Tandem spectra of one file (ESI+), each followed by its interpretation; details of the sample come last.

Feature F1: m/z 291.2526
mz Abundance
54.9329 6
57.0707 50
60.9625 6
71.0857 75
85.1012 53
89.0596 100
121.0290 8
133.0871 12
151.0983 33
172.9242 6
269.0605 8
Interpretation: Likely 2-[2-(2-decoxyethoxy)ethoxy]ethanol, CCCCCCCCCCOCCOCCOCCO or a close isomer (C16H34O4, [M+H]+). RT 3.6 min.
Ranked candidates for C16H34O4 [M+H]+: 2-[2-(2-decoxyethoxy)ethoxy]ethanol, CCCCCCCCCCOCCOCCOCCO, p=0.72; none of these, p=0.28
Peaks: 85.1012 = C6H13+; 71.0857 = C5H11+; 57.0707 = C4H9+

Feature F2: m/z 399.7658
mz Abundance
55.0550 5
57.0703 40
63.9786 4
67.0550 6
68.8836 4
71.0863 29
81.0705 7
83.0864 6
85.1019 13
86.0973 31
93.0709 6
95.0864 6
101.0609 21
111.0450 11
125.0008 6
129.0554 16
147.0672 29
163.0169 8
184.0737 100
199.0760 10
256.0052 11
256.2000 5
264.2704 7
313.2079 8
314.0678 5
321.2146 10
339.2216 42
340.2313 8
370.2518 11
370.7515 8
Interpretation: By mass alone: 129.0554 C6H9O3+, 111.0450 C6H7O2+, 95.0864 C7H11+, 93.0709 C7H9+, 86.0973 C5H12N+, 85.1019 C6H13+, 83.0864 C6H11+, 81.0705 C6H9+, 71.0863 C5H11+, 67.0550 C5H7+, 57.0703 C4H9+, 55.0550 C4H7+. RT 4.1 min.

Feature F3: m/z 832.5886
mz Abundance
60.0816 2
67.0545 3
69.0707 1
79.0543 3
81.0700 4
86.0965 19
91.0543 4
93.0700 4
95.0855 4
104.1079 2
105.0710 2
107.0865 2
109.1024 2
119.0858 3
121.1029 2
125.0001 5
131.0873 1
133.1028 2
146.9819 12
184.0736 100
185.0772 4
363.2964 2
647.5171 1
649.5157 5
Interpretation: Ion formula probably C46H84NNaO8P+. This ion alone may not settle the call. RT 4.5 min.
Peaks: 146.9819 = C2H5NaO4P+; 86.0965 = C5H12N+

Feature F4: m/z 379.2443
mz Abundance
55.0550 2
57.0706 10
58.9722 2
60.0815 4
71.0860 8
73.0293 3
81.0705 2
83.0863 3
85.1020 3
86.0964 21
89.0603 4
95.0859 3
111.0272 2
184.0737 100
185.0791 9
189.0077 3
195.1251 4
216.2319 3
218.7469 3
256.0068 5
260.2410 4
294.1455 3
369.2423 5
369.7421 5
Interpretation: By mass alone: 86.0964 C5H12N+, 71.0860 C5H11+, 57.0706 C4H9+. RT 4.6 min.

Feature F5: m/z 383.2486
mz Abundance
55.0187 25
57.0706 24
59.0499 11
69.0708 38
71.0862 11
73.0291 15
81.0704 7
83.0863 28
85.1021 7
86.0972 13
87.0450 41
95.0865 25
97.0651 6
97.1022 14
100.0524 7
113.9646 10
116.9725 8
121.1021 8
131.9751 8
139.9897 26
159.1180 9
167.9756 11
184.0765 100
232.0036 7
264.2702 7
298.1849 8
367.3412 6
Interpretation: By mass alone: 121.1021 C9H13+, 97.1022 C7H13+, 97.0651 C6H9O+, 95.0865 C7H11+, 87.0450 C4H7O2+, 86.0972 C5H12N+, 85.1021 C6H13+, 83.0863 C6H11+, 81.0704 C6H9+, 73.0291 C3H5O2+, 71.0862 C5H11+, 69.0708 C5H9+, 59.0499 C3H7O+, 57.0706 C4H9+, 55.0187 C3H3O+. RT 4.8 min.

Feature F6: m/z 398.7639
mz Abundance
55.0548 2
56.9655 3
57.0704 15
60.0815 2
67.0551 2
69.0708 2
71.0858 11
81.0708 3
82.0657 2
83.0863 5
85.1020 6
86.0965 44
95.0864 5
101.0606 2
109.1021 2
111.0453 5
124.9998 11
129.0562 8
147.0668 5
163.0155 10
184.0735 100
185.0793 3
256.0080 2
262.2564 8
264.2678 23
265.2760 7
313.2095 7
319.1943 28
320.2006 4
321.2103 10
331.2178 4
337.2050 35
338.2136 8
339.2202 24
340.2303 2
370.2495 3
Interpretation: By mass alone: 95.0864 C7H11+, 86.0965 C5H12N+, 85.1020 C6H13+, 83.0863 C6H11+, 71.0858 C5H11+, 57.0704 C4H9+. RT 5.3 min.

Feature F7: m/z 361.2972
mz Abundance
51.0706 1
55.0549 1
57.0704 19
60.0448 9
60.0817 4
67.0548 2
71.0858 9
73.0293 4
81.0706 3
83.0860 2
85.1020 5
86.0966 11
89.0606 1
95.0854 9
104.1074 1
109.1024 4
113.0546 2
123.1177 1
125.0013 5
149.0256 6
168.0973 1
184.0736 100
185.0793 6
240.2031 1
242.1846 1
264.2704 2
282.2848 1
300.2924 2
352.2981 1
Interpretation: By mass alone: 95.0854 C7H11+, 86.0966 C5H12N+, 85.1020 C6H13+, 71.0858 C5H11+, 60.0448 C2H6NO+, 57.0704 C4H9+. RT 5.4 min.

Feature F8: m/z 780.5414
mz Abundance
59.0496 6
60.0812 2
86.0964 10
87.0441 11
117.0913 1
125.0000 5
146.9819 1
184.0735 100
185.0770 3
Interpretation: By mass alone: 87.0441 C4H7O2+, 86.0964 C5H12N+, 59.0496 C3H7O+. RT 6.8 min.

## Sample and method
Acquired on: Q-Exactive
Run type: blank
Method: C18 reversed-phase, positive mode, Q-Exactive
Title: Mouse Blood Metabolites
Keywords: Mouse, Blood
Repository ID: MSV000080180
